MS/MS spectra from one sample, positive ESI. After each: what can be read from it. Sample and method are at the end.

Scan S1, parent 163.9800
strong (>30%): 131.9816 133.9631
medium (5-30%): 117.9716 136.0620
Reads as inorganic or metal-containing ion. A better scan would help confirm this. Retention 19.8 min.

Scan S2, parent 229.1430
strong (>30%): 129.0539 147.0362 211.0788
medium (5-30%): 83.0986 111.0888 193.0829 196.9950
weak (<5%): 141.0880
Best ion formula, uncertain: C12H21O4+. A better scan would help confirm this. Some main peaks are unassigned, so the spectrum may be mixed. Retention 19.8 min.

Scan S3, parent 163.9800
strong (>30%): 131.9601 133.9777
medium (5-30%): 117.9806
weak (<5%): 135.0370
Reads as inorganic or metal-containing ion. A better scan would help confirm this. Retention 19.8 min.

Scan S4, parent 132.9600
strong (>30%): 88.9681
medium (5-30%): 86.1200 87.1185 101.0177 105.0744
Reads as inorganic or metal-containing ion. A better scan would help confirm this. Retention 19.9 min.

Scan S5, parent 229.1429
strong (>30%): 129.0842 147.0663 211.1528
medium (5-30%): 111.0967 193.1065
Best ion formula, uncertain: C12H21O4+. A better scan would help confirm this. Some main peaks are unassigned, so the spectrum may be mixed. Retention 19.9 min.

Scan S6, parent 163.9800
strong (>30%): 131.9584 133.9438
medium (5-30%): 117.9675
Reads as inorganic or metal-containing ion. A better scan would help confirm this. Retention 19.9 min.

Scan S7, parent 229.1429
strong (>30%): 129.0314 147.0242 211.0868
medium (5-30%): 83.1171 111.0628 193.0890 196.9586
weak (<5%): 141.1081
Best ion formula, uncertain: C12H21O4+. A better scan would help confirm this. Some main peaks are unassigned, so the spectrum may be mixed. Retention 19.9 min.

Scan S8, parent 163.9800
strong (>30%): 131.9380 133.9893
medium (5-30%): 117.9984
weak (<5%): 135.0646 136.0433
Reads as inorganic or metal-containing ion. A better scan would help confirm this. Retention 19.9 min.

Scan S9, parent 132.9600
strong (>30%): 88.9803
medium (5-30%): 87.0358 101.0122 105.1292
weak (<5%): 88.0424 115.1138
Reads as inorganic or metal-containing ion. A better scan would help confirm this. Retention 19.9 min.

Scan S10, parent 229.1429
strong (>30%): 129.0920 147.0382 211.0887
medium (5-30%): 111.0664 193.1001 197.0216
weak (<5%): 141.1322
Best ion formula, uncertain: C12H21O4+. A better scan would help confirm this. Some main peaks are unassigned, so the spectrum may be mixed. Retention 19.9 min.

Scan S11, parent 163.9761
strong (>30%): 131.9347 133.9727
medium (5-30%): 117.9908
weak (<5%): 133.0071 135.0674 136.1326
Reads as inorganic or metal-containing ion. A better scan would help confirm this. Retention 19.9 min.

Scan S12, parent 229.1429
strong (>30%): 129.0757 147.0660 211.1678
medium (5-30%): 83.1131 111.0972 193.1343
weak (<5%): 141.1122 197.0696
Best ion formula, uncertain: C12H21O4+. A better scan would help confirm this. Some main peaks are unassigned, so the spectrum may be mixed. Retention 19.9 min.

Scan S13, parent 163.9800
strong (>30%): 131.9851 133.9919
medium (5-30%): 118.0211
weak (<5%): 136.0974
Reads as chromium adduct ion (CrC5H6NO2+). A better scan would help confirm this. Retention 19.9 min.

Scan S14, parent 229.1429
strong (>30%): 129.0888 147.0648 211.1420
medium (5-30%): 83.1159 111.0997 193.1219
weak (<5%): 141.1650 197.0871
Best ion formula, uncertain: C12H21O4+. A better scan would help confirm this. Some main peaks are unassigned, so the spectrum may be mixed. Retention 19.9 min.

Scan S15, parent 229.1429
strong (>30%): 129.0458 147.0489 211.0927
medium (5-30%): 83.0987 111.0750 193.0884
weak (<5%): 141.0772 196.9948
Best ion formula, uncertain: C12H21O4+. A better scan would help confirm this. Some main peaks are unassigned, so the spectrum may be mixed. Retention 20.0 min.

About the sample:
Sample origin: Homo sapiens
MS platform: LTQ Orbitrap Velos (Thermo Scientific)
This injection: material: maternal plasma
Data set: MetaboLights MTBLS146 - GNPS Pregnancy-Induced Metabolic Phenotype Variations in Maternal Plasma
